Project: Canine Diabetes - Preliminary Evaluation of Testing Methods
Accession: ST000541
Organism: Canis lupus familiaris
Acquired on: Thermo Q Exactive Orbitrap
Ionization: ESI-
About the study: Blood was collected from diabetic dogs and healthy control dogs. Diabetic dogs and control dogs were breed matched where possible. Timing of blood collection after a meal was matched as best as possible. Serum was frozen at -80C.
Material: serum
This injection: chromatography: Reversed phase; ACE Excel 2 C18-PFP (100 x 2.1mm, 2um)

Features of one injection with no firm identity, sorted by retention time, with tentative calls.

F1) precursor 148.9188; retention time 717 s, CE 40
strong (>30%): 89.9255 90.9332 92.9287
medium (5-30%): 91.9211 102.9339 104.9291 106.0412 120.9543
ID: Reads as inorganic or metal-containing ion.

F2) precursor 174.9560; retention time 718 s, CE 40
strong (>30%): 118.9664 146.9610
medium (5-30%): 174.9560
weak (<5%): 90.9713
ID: Probably not a sample metabolite as such: calcium adduct ion, CaC3H3O6-.

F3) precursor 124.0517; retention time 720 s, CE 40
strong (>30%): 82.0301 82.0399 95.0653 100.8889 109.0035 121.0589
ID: Ion formula C5H6N3O-; adduct and structure open. A better scan would help confirm this. Much of the strong signal is not assigned to this ion. The spectrum may be mixed.

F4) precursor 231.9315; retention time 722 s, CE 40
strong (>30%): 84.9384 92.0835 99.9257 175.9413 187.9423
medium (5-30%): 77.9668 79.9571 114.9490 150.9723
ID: Reads as inorganic or metal-containing ion.

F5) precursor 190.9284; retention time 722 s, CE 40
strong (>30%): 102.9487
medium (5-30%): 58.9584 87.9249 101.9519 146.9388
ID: Reads as inorganic or metal-containing ion.

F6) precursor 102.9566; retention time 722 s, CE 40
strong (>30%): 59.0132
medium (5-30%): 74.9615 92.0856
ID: Reads as inorganic or metal-containing ion. A better scan would help confirm this.

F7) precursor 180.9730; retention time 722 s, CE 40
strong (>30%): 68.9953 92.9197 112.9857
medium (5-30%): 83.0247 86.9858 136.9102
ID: Reads as inorganic or metal-containing ion.

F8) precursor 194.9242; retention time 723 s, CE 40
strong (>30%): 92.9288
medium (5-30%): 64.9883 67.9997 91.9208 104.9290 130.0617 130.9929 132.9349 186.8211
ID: Reads as inorganic or metal-containing ion.

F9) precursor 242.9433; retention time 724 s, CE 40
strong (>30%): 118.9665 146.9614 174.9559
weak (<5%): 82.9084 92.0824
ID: Reads as inorganic or metal-containing ion. A better scan would help confirm this.

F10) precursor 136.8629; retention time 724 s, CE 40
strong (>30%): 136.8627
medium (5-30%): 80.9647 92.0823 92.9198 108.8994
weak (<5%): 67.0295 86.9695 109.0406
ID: Reads as inorganic or metal-containing ion.

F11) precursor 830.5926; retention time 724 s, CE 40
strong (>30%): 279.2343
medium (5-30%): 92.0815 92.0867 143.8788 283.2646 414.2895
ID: Likely formula C44H84NO8P ([M+HCOO]-, ion C45H85NO10P-). A better scan would help confirm this.
Fragment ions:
- 283.2646: C18H35O2-

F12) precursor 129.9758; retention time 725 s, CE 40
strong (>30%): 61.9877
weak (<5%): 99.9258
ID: Reads as inorganic or metal-containing ion. A better scan would help confirm this.

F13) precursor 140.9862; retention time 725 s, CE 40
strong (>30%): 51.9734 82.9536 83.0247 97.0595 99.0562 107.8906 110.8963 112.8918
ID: Reads as inorganic or metal-containing ion. A better scan would help confirm this.

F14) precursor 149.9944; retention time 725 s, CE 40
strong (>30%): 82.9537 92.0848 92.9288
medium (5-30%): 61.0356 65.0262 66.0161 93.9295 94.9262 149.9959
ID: Reads as inorganic or metal-containing ion.

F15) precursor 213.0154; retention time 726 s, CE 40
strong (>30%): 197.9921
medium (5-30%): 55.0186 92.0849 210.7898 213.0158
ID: Likely formula C7H6N2O6 ([M-H]-, ion C7H5N2O6-). A better scan would help confirm this.
Fragment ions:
- 213.0158: C7H5N2O6- precursor
- 55.0186: C3H3O- (loss of C4H2N2O5)
Chance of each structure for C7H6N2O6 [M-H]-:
- 0.06 2-Methoxy-4,6-dinitrophenol, COc1cc([N+](=O)[O-])cc([N+](=O)[O-])c1O
- 0.06 COc1cc([N+](=O)[O-])c(O)cc1[N+](=O)[O-] (in silico)
- 0.88 not listed

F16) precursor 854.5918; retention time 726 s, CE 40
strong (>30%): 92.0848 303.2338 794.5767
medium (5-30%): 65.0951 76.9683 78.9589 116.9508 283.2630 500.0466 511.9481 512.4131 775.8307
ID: Lipid PC 38:4 (C46H84NO8P, [M+HCOO]-); chains and positions are not fixed.

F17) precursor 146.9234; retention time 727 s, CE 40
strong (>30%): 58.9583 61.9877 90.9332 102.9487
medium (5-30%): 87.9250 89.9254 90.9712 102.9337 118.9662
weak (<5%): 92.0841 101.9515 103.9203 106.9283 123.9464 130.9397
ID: Reads as inorganic or metal-containing ion. The spectrum may be mixed.

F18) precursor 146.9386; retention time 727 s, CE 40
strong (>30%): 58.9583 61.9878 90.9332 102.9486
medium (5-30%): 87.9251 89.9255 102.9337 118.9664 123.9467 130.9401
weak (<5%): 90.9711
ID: Reads as inorganic or metal-containing ion. The spectrum may be mixed.

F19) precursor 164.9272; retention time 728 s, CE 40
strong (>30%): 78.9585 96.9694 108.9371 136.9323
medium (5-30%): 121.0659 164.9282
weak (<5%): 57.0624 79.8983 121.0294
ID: Reads as inorganic or metal-containing ion.

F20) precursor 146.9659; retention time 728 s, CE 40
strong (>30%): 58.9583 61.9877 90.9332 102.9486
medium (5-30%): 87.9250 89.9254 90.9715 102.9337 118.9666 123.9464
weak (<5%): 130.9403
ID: Reads as inorganic or metal-containing ion. The spectrum may be mixed.

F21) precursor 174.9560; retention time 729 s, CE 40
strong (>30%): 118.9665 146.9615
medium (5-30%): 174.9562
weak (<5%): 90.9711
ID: Probably not a sample metabolite as such: calcium adduct ion, CaC3H3O6-.

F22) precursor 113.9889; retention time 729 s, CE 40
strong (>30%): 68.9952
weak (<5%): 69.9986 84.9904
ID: Likely Trifluoroacetic acid, O=C(O)C(F)(F)F (C2HF3O2, [M-H]-). The selected precursor is its M+1 isotope peak.

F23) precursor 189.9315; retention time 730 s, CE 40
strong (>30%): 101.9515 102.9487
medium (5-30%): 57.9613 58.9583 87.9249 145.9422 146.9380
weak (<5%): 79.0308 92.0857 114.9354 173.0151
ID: Reads as inorganic or metal-containing ion.

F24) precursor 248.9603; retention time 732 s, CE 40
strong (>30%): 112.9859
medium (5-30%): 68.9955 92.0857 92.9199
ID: Reads as inorganic or metal-containing ion.

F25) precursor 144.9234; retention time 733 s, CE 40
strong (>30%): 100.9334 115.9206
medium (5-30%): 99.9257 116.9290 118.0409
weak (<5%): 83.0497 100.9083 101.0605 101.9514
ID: Reads as inorganic or metal-containing ion.
